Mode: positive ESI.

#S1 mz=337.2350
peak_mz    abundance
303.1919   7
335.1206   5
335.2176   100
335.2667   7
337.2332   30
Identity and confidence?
Ion formula C18H34NaO4+; adduct and structure open. Eluted at 6.1 min.

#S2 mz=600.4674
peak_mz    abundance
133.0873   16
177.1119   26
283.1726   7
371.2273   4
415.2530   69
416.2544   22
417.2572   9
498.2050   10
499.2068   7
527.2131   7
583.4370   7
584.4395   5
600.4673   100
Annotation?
Polidocanol, CCCCCCCCCCCCOCCOCCOCCOCCOCCOCCOCCOCCOCCO or a close isomer (C30H62O10, [M+NH4]+). Class: Organooxygen compounds. This scan alone may not settle the call. Eluted at 6.3 min.
Chance of each structure for C30H62O10 [M+NH4]+: Polidocanol, CCCCCCCCCCCCOCCOCCOCCOCCOCCOCCOCCOCCOCCO: 0.91 | not listed: 0.09
Peak assignments: 177.1119 = C8H17O4+ | 371.2273 = C16H35O9+ | 415.2530 = C18H39O10+ | 584.4395 = C29H62NO10+ | 600.4673 = precursor

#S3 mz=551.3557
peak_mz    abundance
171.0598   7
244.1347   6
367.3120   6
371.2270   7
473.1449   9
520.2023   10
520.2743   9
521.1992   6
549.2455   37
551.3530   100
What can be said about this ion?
Ion formula probably C29H52NaO8+. This ion alone may not settle the call. Eluted at 6.3 min.

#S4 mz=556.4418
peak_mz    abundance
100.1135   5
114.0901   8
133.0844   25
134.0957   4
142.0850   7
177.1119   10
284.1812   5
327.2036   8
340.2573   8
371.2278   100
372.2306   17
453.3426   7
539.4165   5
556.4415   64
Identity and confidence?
Ion formula probably C28H62NO9+. The call may need more than this one scan. Eluted at 6.3 min.
Chance of each structure for C28H58O9 [M+NH4]+: Octaethylene glycol monododecyl ether, CCCCCCCCCCCCOCCOCCOCCOCCOCCOCCOCCOCCO: 0.47 | not listed: 0.53
Peak assignments: 177.1119 = C8H17O4+ | 371.2278 = C16H35O9+ | 453.3426 = C23H49O8+ | 539.4165 = C28H59O9+ | 556.4415 = precursor

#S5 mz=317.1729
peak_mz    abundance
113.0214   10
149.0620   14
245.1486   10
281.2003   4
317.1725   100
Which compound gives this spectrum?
Ion formula probably C17H26NaO4+. This scan alone may not settle the call. Eluted at 6.4 min.

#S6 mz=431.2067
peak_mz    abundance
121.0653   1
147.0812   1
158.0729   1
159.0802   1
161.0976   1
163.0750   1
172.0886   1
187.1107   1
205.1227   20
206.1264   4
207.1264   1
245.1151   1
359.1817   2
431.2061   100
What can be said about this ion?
C22H32NaO7+; most likely C22H32O7 as [M+Na]+. No structure assigned. Eluted at 6.4 min.
Chance of each structure for C22H32O7 [M+Na]+: Anaenoic acid, CCCCCc1cccc(OC)c1C(=O)OC(C(=O)OC(C)C(=O)O)C(C)CC: 0.50 | not listed: 0.50
Peak assignments: 147.0812 = C10H11O+ | 159.0802 = C11H11O+ | 163.0750 = C10H11O2+ | 187.1107 = C13H15O+ | 205.1227 = C13H17O2+ | 359.1817 = C19H28NaO5+ | 431.2061 = precursor

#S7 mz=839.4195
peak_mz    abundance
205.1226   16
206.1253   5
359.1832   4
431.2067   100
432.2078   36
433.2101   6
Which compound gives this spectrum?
Ion formula probably C44H64NaO14+. Class: Benzene and substituted derivatives. Eluted at 6.4 min.
Peak assignments: 205.1226 = C13H17O2+

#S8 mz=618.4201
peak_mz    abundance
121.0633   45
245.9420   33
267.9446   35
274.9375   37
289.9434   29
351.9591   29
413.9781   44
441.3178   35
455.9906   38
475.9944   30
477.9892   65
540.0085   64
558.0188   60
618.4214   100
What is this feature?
Ion formula probably C32H60NO10+. This scan alone may not settle the call. Some main peaks are unassigned, so the spectrum may be mixed. Eluted at 6.5 min.

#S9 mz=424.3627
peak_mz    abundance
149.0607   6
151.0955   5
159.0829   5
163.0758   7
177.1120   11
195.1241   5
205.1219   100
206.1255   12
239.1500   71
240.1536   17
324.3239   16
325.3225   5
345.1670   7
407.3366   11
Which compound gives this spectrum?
Ion formula probably C22H50NO6+. Eluted at 6.5 min.

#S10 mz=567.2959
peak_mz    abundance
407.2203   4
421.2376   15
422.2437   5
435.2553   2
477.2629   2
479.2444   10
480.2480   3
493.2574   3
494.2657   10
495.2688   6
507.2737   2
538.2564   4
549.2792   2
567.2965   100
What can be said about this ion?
C34H39N4O4+; most likely C34H38N4O4 as [M+H]+. No structure assigned. Class: Tetrapyrroles and derivatives. Eluted at 6.7 min.
Peak assignments: 435.2553 = C29H31N4+ | 477.2629 = C31H33N4O+ | 479.2444 = C30H31N4O2+ | 493.2574 = C31H33N4O2+ | 494.2657 = C33H36NO3+ | 507.2737 = C32H35N4O2+ | 538.2564 = C32H34N4O4+• | 567.2965 = precursor

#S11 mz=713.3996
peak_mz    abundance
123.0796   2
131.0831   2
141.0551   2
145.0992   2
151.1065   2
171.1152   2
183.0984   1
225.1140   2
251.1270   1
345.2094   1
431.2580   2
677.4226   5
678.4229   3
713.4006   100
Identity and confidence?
Precursor loses HCl to 677.4226. Low-mass fragments fit 141.0551 C7H9O3+. No confident formula. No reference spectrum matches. Eluted at 6.8 min.

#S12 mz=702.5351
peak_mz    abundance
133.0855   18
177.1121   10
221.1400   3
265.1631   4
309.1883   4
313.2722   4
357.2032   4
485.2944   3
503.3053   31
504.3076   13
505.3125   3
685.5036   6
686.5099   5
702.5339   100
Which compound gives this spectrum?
C35H76NO12+; most likely C35H72O12 as [M+NH4]+. No structure assigned. Eluted at 6.9 min.
Chance of each structure for C35H72O12 [M+NH4]+: CCCCCCCCCCCC(C)OCCOCCOCCOCCOCCOCCOCCOCCOCCOCCOCCO (in silico): 0.06 | CCCCCCCCCCCCCOCCOCCOCCOCCOCCOCCOCCOCCOCCOCCOCCO: 0.05 | not listed: 0.89
Peak assignments: 133.0855 = C6H13O3+ | 177.1121 = C8H17O4+ | 221.1400 = C13H19NO2+• | 265.1631 = C12H25O6+ | 313.2722 = C19H37O3+ | 503.3053 = C22H47O12+ | 702.5339 = precursor

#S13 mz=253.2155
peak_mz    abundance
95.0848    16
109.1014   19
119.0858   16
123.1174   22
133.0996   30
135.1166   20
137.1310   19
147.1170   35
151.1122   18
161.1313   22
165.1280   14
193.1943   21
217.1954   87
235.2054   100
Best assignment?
C16H29O2+; most likely C16H28O2 as [M+H]+. No structure assigned. Eluted at 6.9 min.
Chance of each structure for C16H28O2 [M+H]+: 5-[(Z)-dodec-5-enyl]oxolan-2-one, CCCCCCC=CCCCCC1CCC(=O)O1: 0.27 | 6-[(Z)-undec-4-enyl]oxan-2-one, CCCCCCC=CCCCC1CCCC(=O)O1: 0.04 | not listed: 0.69
Peak assignments: 95.0848 = C7H11+ | 109.1014 = C8H13+ | 119.0858 = C9H11+ | 123.1174 = C9H15+ | 135.1166 = C10H15+ | 151.1122 = C10H15O+ | 165.1280 = C11H17O+ | 193.1943 = C14H25+ | 217.1954 = C16H25+ | 235.2054 = C16H27O+

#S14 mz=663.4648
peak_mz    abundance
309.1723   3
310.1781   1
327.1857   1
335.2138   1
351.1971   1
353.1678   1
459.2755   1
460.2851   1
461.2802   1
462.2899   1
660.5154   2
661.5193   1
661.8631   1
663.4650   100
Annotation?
Ion formula C33H68NaO11+; adduct and structure open. This ion alone may not settle the call. Eluted at 6.9 min.

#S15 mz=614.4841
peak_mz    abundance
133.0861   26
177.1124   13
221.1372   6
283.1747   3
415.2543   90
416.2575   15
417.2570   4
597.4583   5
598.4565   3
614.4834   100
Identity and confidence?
C31H68NO10+; most likely C31H64O10 as [M+NH4]+. No structure assigned. Eluted at 7.0 min.
Chance of each structure for C31H64O10 [M+NH4]+: CCCCCCCCCCCCCOCCOCCOCCOCCOCCOCCOCCOCCOCCO: 0.05 | CCCCCCCC(CCCCC)OCCOCCOCCOCCOCCOCCOCCOCCOCCO: 0.05 | CCCCCCCCCCCC(C)OCCOCCOCCOCCOCCOCCOCCOCCOCCO (in silico): 0.03 | not listed: 0.87
Peak assignments: 133.0861 = C6H13O3+ | 177.1124 = C8H17O4+ | 221.1372 = C10H21O5+ | 415.2543 = C18H39O10+ | 597.4583 = C31H65O10+ | 614.4834 = precursor

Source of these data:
Organism or sample type: Cyanobacteria
Acquired on: maXis
Title: Cyanobacteria Plate 32 33 34
